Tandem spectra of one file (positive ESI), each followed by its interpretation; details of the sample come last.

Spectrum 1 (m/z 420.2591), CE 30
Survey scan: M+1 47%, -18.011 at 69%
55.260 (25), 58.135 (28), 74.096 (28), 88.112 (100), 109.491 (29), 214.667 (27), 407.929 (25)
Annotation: Tentative composition C20H38NO8+. This scan alone may not settle the call. Much of the strong signal is not assigned to this ion. It comes off at 19.5 min.

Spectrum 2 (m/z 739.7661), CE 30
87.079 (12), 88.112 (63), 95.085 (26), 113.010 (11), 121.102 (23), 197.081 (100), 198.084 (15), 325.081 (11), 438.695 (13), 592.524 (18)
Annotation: Fragments with one fitting formula: 95.085 C7H11+, 88.112 C5H14N+. Formula: undetermined. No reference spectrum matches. The spectrum may be mixed. It comes off at 19.5 min.

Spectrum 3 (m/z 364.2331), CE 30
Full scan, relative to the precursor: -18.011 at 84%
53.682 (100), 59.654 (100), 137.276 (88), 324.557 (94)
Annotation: Tentative composition C17H34NO7+. This ion alone may not settle the call. Much of the strong signal is not assigned to this ion. It comes off at 19.5 min.

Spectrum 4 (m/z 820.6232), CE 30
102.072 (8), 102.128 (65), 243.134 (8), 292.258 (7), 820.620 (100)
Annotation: Tentative composition C48H87NO7P+. Likely class: Glycerophospholipids. This scan alone may not settle the call. The spectrum may be mixed. It comes off at 19.5 min.

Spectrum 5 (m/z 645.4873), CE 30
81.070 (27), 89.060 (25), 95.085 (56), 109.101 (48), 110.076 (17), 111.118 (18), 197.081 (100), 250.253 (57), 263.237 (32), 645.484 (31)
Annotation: Fragments with one fitting formula: 109.101 C8H13+, 95.085 C7H11+, 89.060 C4H9O2+, 81.070 C6H9+. Often a marker: 89.060 (polyethylene glycol unit); isomers are possible. Candidate ion formulas, none certain: C35H69N2O6S+ (85% of fragment height). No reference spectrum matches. The spectrum may be mixed. It comes off at 19.5 min.

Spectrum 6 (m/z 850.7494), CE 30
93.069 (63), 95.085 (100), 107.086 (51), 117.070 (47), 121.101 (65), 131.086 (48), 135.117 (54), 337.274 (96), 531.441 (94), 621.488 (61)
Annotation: Fragments with one fitting formula: 135.117 C10H15+, 121.101 C9H13+, 107.086 C8H11+, 95.085 C7H11+, 93.069 C7H9+. Formula: undetermined. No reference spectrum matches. The spectrum may be mixed. It comes off at 19.5 min.

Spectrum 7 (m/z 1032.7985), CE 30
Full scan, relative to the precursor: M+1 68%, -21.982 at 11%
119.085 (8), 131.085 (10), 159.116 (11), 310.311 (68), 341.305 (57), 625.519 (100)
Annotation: Ion C61H111NO9P+, likely [M+H]+ of C61H110NO9P; structure open. Likely class: Glycerophospholipids. It comes off at 19.5 min.
Ranked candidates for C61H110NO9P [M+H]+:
CCC=CCC=CCC=CCC=CCC=CCCCC(=O)OC(COC(=O)CCCCCCCCCCCCCCCCC)COP(=O)(O)OCCNC(=O)CCCCCCCCCCCCCCCCC, p=27%
CCC=CCC=CCC=CCC=CCC=CCCCC(=O)OCC(COP(=O)(O)OCCNC(=O)CCCCCCCCCCCCCCCCC)OC(=O)CCCCCCCCCCCCCCCCC, p=23%
other, p=50%

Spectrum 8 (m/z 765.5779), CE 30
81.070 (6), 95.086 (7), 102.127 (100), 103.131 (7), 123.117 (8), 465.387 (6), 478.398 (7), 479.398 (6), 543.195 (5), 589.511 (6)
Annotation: Fragments with one fitting formula: 123.117 C9H15+, 102.127 C6H16N+, 95.086 C7H11+, 81.070 C6H9+. Formula: undetermined. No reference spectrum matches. The spectrum may be mixed. It comes off at 19.5 min.

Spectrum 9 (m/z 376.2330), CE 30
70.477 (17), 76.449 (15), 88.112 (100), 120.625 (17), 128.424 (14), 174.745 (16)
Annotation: Tentative composition C18H34NO7+. This scan alone may not settle the call. The spectrum may be mixed. It comes off at 19.5 min.

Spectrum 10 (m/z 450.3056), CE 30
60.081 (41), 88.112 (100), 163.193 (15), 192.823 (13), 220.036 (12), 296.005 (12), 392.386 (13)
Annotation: Tentative composition C22H44NO8+. This ion alone may not settle the call. The spectrum may be mixed. It comes off at 19.5 min.

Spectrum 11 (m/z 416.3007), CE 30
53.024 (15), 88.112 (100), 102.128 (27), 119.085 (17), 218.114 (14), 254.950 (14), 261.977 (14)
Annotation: Tentative composition C22H42NO6+. This scan alone may not settle the call. The spectrum may be mixed. It comes off at 19.5 min.

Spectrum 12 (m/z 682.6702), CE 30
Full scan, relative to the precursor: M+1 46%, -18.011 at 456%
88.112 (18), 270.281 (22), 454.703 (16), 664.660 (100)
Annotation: Losses from the precursor: H2O to 664.660. Probably Cer 43:0;O3, C43H87NO4, as [M+H]+. It comes off at 19.5 min.

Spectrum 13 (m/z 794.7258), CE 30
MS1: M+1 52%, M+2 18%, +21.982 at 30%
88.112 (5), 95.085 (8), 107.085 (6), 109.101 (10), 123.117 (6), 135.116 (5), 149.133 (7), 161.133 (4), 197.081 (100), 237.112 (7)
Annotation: Tentative composition C49H96NO6+. This scan alone may not settle the call. It comes off at 19.5 min.

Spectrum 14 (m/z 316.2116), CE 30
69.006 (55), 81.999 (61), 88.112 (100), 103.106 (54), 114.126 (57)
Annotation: Tentative composition C16H30NO5+. This scan alone may not settle the call. Much of the strong signal is not assigned to this ion. The spectrum may be mixed. It comes off at 19.5 min.

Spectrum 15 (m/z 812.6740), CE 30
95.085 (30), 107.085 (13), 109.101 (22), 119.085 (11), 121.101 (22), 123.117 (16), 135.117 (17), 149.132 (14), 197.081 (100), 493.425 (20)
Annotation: Ion C51H90NO6+, likely [M+NH4]+ of C51H86O6; structure open. The spectrum may be mixed. It comes off at 19.5 min.

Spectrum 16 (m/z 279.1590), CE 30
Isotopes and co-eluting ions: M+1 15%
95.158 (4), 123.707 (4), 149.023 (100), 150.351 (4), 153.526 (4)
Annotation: Composition C16H23O4+; not identified further. Likely class: Benzene and substituted derivatives. This scan alone may not settle the call. It comes off at 19.5 min.
Ranked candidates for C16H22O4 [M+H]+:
Dibutyl phthalate, CCCCOC(=O)c1ccccc1C(=O)OCCCC, p=23%
Diisobutyl phthalate, CC(C)COC(=O)c1ccccc1C(=O)OCC(C)C, p=5%
Octyl hydrogen phthalate, CCCCCCCCOC(=O)c1ccccc1C(=O)O, p=4%
other, p=68%

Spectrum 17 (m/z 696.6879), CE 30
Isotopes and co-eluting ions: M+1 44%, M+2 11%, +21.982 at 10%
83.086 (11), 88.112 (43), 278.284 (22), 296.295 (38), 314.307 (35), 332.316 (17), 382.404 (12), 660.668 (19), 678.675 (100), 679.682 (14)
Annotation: Losses from the precursor: H2O to 678.675. A weak lead: Cer 44:0;O3, C44H89NO4, [M+H]+. It comes off at 19.5 min.

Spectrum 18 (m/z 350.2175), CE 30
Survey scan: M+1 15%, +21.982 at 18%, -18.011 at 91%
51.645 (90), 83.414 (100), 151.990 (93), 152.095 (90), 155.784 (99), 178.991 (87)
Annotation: Tentative composition C16H32NO7+. This ion alone may not settle the call. Much of the strong signal is not assigned to this ion. It comes off at 19.5 min.

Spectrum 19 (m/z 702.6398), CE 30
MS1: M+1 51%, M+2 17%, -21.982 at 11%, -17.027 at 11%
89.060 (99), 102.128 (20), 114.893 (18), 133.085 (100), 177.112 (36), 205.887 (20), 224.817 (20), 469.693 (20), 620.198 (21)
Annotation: Fragments with one fitting formula: 133.085 C6H13O3+, 102.128 C6H16N+, 89.060 C4H9O2+. Often a marker: 133.085 (polyethylene glycol unit), 89.060 (polyethylene glycol unit); isomers are possible. Formula: undetermined. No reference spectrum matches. It comes off at 19.5 min.

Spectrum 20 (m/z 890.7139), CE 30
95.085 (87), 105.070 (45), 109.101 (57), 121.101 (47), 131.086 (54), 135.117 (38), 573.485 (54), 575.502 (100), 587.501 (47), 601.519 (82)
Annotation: Tentative composition C57H94NO6+. What was isolated is the M+2 isotope of that ion. The spectrum may be mixed. It comes off at 19.6 min.

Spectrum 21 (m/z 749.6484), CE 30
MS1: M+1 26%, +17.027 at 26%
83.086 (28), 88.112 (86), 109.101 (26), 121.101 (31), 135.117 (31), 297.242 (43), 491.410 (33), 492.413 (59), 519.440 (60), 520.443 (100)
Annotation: Composition C46H86NO6+; not identified further. Likely class: Glycerolipids. What was isolated is the M+1 isotope of that ion. It comes off at 19.6 min.

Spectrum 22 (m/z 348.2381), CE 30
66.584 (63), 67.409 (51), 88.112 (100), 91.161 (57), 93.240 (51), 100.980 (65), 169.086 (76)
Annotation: Tentative composition C17H34NO6+. Much of the strong signal is not assigned to this ion. The spectrum may be mixed. It comes off at 19.6 min.

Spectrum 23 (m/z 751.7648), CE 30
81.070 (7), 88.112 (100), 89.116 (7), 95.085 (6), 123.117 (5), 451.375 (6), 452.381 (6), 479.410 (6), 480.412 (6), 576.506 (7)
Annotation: Fragments with one fitting formula: 95.085 C7H11+, 88.112 C5H14N+, 81.070 C6H9+. Candidate ion formulas, none certain: C48H99N2O3+ (44% of fragment height). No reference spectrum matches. The spectrum may be mixed. It comes off at 19.6 min.

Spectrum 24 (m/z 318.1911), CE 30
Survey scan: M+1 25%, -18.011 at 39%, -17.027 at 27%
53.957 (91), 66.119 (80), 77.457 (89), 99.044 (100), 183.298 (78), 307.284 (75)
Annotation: Tentative composition C15H28NO6+. This scan alone may not settle the call. Much of the strong signal is not assigned to this ion. It comes off at 19.6 min.

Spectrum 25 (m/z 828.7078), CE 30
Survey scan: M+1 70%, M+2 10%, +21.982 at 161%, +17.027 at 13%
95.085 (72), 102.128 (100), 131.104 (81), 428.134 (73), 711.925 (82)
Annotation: Tentative composition C52H94NO6+. Much of the strong signal is not assigned to this ion. It comes off at 19.6 min.

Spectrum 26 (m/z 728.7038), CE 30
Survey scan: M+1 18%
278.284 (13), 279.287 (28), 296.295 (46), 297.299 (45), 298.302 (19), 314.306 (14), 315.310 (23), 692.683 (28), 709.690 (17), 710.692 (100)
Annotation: Losses from the precursor: H2O to 710.692, 2 H2O to 692.683. Formula: undetermined. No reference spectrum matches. It comes off at 19.6 min.

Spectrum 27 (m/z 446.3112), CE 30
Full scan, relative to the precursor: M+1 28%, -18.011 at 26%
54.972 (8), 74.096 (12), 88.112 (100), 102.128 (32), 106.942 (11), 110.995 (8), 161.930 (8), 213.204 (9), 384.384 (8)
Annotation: Tentative composition C23H44NO7+. This scan alone may not settle the call. It comes off at 19.6 min.

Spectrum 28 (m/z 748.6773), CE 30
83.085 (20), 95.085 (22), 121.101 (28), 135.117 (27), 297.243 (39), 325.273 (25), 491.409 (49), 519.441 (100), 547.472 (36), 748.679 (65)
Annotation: Fragments with one fitting formula: 135.117 C10H15+, 121.101 C9H13+, 95.085 C7H11+, 83.085 C6H11+. Formula: undetermined. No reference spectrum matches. The spectrum may be mixed. It comes off at 19.6 min.

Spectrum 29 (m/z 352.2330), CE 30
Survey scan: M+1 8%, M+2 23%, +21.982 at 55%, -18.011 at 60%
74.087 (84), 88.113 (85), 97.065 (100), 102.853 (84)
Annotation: Tentative composition C16H34NO7+. This ion alone may not settle the call. It comes off at 19.6 min.

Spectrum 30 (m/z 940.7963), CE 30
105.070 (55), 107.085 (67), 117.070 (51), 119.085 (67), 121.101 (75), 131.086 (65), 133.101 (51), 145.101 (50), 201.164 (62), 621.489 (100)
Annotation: Tentative composition C59H106NO7+. The spectrum may be mixed. It comes off at 19.6 min.

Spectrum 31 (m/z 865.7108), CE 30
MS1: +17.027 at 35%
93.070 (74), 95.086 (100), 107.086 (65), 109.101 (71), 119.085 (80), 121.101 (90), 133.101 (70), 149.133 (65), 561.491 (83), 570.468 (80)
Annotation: Composition C55H94NO6+; not identified further. Likely class: Glycerolipids. What was isolated is the M+1 isotope of that ion. It comes off at 19.6 min.

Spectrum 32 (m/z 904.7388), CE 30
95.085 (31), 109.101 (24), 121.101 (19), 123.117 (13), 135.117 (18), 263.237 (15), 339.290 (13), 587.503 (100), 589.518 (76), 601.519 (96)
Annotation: Tentative composition C58H98NO6+. The spectrum may be mixed. It comes off at 19.6 min.

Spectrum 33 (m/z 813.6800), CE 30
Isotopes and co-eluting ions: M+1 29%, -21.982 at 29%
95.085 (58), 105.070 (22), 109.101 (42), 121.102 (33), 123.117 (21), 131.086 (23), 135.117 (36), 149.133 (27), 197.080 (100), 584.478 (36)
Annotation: Tentative composition C51H90NO6+. It comes off at 19.6 min.

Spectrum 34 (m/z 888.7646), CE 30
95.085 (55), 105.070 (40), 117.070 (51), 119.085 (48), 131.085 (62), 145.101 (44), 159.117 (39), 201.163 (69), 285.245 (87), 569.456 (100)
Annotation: Tentative composition C55H102NO7+. The spectrum may be mixed. It comes off at 19.6 min.

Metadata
Source: Caenorhabditis elegans
MS platform: Thermo Orbitrap ID-X Tribrid
Study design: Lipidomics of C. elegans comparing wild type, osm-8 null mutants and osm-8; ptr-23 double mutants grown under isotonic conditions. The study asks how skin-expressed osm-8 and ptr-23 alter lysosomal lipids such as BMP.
Method: positive mode lipidomics, C18
Material: whole worms (day 1 adults)
Medium: NGM plates with OP50, 51 mM NaCl
Time: day 1 adult
Genotype: wild type
Data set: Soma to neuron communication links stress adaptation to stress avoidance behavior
